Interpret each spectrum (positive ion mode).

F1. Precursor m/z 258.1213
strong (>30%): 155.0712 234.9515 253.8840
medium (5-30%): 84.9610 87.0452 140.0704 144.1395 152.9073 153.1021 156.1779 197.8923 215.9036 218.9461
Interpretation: By mass alone: 87.0452 C4H7O2+. No formula scored well. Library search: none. Elutes at 33 s.

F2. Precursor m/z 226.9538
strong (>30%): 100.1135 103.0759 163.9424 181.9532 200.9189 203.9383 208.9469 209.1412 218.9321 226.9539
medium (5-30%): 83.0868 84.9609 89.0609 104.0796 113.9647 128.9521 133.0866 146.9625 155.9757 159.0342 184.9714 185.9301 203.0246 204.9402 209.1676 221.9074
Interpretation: Likely inorganic or metal-containing ion. (p = 0.65). Elutes at 78 s.

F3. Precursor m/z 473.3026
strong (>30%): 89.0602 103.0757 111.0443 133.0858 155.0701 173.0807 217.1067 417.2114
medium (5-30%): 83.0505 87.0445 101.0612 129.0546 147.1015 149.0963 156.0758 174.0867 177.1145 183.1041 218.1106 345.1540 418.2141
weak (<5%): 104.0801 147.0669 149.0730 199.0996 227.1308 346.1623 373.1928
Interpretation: By mass alone: 89.0602 C4H9O2+, 87.0445 C4H7O2+. Commonly read as 89.0602 (polyethylene glycol unit), though other structures fit. Formula candidates: C25H46O6P+ (score 0.47, explains 69%). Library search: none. Elutes at 276 s.

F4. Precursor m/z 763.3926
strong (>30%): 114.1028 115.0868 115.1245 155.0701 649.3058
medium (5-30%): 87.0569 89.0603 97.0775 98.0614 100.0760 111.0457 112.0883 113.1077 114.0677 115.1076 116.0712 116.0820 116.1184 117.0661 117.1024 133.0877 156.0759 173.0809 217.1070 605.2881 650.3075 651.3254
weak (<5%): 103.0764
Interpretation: By mass alone: 117.1024 C5H13N2O+, 117.0661 C4H9N2O2+, 116.1184 C5H14N3+, 116.0712 C5H10NO2+, 115.0868 C5H11N2O+, 113.1077 C6H13N2+, 89.0603 C4H9O2+. No formula scored well. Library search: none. Elutes at 293 s.

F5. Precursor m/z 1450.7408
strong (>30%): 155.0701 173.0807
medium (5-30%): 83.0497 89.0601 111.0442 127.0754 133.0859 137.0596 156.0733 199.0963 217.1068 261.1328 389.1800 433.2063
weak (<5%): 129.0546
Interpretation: By mass alone: 89.0601 C4H9O2+, 83.0497 C5H7O+. No formula scored well. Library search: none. Elutes at 350 s.

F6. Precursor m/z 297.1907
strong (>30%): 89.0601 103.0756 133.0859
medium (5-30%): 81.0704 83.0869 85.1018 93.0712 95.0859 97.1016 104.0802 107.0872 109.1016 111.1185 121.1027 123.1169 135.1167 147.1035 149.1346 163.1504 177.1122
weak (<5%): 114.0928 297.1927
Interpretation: Tentatively hexaethylene glycol monomethyl ether, COCCOCCOCCOCCOCCOCCO or a related isomer (C13H28O7, [M+H]+). Class: Organooxygen compounds. (p = 0.51). Elutes at 483 s.
Peaks:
- 297.1927 precursor
- 177.1122 C8H17O4+
- 135.1167 C10H15+
- 123.1169 C9H15+
- 109.1016 C8H13+
- 103.0756 C5H11O2+
- 97.1016 C7H13+
- 95.0859 C7H11+
- 89.0601 C4H9O2+
- 85.1018 C6H13+
- 81.0704 C6H9+
Structure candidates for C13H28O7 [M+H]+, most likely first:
- hexaethylene glycol monomethyl ether, COCCOCCOCCOCCOCCOCCO (19%)
- not listed (81%)

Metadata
Source: Homo sapiens
Instrument: Q Exactive
Study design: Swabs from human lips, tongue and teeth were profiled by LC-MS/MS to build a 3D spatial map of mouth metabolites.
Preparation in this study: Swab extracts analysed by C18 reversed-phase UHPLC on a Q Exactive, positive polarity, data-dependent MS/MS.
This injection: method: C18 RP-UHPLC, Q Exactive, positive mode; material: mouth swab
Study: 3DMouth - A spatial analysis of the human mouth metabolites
Tags: Human, Swab, Mouth, Teeth
